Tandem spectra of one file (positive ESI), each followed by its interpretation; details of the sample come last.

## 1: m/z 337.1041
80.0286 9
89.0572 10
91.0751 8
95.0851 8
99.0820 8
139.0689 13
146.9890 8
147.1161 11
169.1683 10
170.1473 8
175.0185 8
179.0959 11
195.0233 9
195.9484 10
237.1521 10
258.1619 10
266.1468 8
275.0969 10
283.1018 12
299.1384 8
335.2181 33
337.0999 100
Low-mass fragments fit 169.1683 C10H21N2+, 95.0851 C7H11+, 91.0751 C4H11O2+. Retention 4.2 min.

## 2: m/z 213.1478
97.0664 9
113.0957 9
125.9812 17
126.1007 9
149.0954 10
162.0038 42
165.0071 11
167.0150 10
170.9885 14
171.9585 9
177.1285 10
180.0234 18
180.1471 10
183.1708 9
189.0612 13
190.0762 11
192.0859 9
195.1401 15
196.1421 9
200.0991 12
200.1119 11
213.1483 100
Tentative composition C12H21O3+. Retention 4.2 min.

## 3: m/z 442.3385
83.0519 8
117.0910 58 C6H13O2+
118.0924 11
123.0555 11
133.0844 7 C6H13O3+
140.0646 15
152.1154 8
167.1106 8
171.0507 8 C4H11O7+
175.1294 37
189.8241 8
205.9182 9
233.1700 14
276.0913 8
291.2181 11
298.0133 10
321.1289 7
356.9745 8
423.2641 7
425.3109 100 C21H45O8+ loss of NH3
426.3160 46
427.3164 11
Tentative composition C21H48NO8+. Another ion of the same compound would help confirm this. (p = 0.67). Retention 4.3 min.

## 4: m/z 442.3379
91.0535 8 C7H7+
95.0465 6
107.0850 6 C8H11+
117.0920 21 C6H13O2+
129.0547 8 C6H9O3+
175.1315 34 C9H19O3+
176.1358 6
182.0886 8
215.0213 16
229.1459 8
233.1693 15
264.1221 9
277.1395 7
289.0439 7
291.2144 7
296.1661 7
301.1274 8
347.2014 6
425.2457 6
425.3114 100 C21H45O8+ loss of NH3
426.3127 31
442.3393 56 precursor
Tentative composition C21H48NO8+. Another ion of the same compound would help confirm this. (p = 0.71). Retention 4.4 min.

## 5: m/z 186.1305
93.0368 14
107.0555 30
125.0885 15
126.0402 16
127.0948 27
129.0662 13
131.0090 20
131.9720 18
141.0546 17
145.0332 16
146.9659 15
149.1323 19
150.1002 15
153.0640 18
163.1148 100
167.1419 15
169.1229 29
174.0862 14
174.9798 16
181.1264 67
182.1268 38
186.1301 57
No confident match or formula. Retention 4.4 min.

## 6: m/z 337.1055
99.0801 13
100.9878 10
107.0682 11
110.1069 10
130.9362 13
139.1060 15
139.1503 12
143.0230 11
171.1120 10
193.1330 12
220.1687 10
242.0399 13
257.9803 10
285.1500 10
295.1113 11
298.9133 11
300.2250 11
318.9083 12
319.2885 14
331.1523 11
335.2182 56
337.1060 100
No annotation. Retention 4.3 min.

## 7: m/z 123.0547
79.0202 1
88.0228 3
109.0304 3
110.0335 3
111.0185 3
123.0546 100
Tentative composition C6H7N2O+. This scan alone may not settle the call. Retention 4.1 min.

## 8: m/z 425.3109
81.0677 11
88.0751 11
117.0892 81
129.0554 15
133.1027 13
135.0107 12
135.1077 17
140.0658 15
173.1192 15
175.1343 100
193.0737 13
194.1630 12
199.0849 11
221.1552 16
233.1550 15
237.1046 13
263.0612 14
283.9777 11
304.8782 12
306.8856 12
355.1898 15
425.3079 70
Tentative composition C21H45O8+. This scan alone may not settle the call. Some main peaks are unassigned, so the spectrum may be mixed. Retention 4.4 min.

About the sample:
Acquired on: maXis
Run details: run type: blank
Title: CalTech murine model autism study
